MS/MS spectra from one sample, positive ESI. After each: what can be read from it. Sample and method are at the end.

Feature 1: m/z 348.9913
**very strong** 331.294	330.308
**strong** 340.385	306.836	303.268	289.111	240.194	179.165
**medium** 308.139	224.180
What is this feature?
Likely inorganic or metal-containing ion. This scan alone may not settle the call. Retention 90.0 min.

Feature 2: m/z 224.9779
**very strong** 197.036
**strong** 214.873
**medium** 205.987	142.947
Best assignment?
Likely inorganic or metal-containing ion. Retention 90.0 min.

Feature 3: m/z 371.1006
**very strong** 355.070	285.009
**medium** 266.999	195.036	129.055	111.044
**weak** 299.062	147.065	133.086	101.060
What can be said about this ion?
Likely siloxane background ion. This scan alone may not settle the call. Retention 90.0 min.

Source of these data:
Organism: Homo sapiens
MS platform: LTQ Orbitrap Velos
Study design: Human Calu-3 lung cells were infected with pandemic H1N1 influenza virus (Cal04) or mock-infected, and lipids were profiled over a time course. Five biological replicates per condition and time point were collected.
Sample: extract: MPLEx chloroform/methanol, organic phase (lipids); method: lipidomics LC-MS/MS, positive mode, C18 column, LTQ Orbitrap Velos; treatment: mock infection; strain: Calu-3; time: 36 h; material: cultured lung cells, lipid extract
Project: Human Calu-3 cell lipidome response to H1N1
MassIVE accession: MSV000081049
